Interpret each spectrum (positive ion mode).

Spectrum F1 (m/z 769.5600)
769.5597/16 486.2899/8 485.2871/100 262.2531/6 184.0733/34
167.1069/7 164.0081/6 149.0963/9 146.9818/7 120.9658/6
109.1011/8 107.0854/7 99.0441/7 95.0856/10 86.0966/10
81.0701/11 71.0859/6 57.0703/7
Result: By mass alone: 109.1011 C8H13+, 107.0854 C8H11+, 95.0856 C7H11+, 86.0966 C5H12N+, 81.0701 C6H9+, 71.0859 C5H11+, 57.0703 C4H9+. Elutes at 458 s.

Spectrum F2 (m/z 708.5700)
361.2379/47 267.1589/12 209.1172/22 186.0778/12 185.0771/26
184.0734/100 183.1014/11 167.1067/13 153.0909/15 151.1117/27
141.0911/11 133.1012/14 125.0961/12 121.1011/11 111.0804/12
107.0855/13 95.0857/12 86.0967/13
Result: By mass alone: 141.0911 C8H13O2+, 107.0855 C8H11+, 95.0857 C7H11+, 86.0967 C5H12N+. Elutes at 459 s.

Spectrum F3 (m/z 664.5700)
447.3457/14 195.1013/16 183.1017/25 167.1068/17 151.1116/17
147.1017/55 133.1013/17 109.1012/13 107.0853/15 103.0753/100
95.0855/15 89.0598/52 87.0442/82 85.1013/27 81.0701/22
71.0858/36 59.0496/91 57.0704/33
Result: Tentative formulas, best first: C37H78NO8+ (score 0.14, explains 97%). By mass alone: 147.1017 C7H15O3+, 109.1012 C8H13+, 107.0853 C8H11+, 95.0855 C7H11+, 89.0598 C4H9O2+, 87.0442 C4H7O2+, 85.1013 C6H13+, 81.0701 C6H9+, 71.0858 C5H11+, 59.0496 C3H7O+, 57.0704 C4H9+. Elutes at 457 s.

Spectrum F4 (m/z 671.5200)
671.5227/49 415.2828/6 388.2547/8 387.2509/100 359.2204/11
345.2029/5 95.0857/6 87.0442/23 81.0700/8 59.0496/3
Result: By mass alone: 95.0857 C7H11+, 87.0442 C4H7O2+, 81.0700 C6H9+. Elutes at 458 s.

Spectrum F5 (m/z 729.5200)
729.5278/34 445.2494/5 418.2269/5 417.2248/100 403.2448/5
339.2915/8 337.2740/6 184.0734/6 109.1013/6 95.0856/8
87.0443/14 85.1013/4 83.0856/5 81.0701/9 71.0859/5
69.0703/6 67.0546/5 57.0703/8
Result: By mass alone: 109.1013 C8H13+, 95.0856 C7H11+, 87.0443 C4H7O2+, 83.0856 C6H11+, 81.0701 C6H9+, 69.0703 C5H9+, 57.0703 C4H9+. Elutes at 458 s.

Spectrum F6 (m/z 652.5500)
295.1899/31 [C17H27O4+] 277.1793/44 [C17H25O3+] 259.1691/15 [C17H23O2+] 213.1123/20 [C11H17O4+] 195.1015/79 [C11H15O3+]
183.1016/100 [C10H15O3+] 169.0863/19 [C9H13O3+] 167.1069/46 [C10H15O2+] 165.0911/38 [C10H13O2+] 153.0911/30
151.1118/31 149.0963/28 133.1012/23 125.0961/18 125.0596/16 [C7H9O2+]
95.0856/15 [C7H11+] 93.0701/15 [C7H9+] 81.0702/17 [C6H9+]
Result: Tentative composition C39H74NO6+. Elutes at 459 s.

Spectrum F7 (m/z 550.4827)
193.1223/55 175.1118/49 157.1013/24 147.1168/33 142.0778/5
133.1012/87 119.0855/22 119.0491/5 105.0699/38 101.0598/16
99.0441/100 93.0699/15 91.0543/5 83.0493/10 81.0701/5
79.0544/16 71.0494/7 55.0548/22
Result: Tentative formulas, best first: C34H64NO4+ (score 0.89, explains 98%). Under C34H64NO4+: main product ions: 193.1223 C12H17O2+, 175.1118 C12H15O+, 157.1013 C12H13+, 147.1168 C11H15+, 119.0855 C9H11+, 119.0491 C8H7O+, 105.0699 C8H9+, 101.0598 C5H9O2+, 99.0441 C5H7O2+, 93.0699 C7H9+, 91.0543 C7H7+, 83.0493 C5H7O+, 81.0701 C6H9+, 79.0544 C6H7+, 71.0494 C4H7O+, 55.0548 C4H7+. Elutes at 458 s.

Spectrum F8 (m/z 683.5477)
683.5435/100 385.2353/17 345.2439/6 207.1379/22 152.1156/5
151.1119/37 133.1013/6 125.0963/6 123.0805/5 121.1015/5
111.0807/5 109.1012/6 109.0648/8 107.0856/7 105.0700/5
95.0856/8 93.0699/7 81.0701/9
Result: By mass alone: 111.0807 C7H11O+, 109.1012 C8H13+, 107.0856 C8H11+, 105.0700 C8H9+, 95.0856 C7H11+, 93.0699 C7H9+, 81.0701 C6H9+. Elutes at 459 s.

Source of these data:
Organism: Homo sapiens
Mass spectrometer: Q Exactive
Study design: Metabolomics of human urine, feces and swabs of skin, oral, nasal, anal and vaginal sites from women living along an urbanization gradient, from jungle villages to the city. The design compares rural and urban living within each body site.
Clinical group: healthy
Material: oral cavity
Method: C18 positive ESI, Q Exactive
Extract: ethanol-water (9:1)
Data set: Amerindians UrbanizationGradient
Keywords: feces, urine, skin, urban
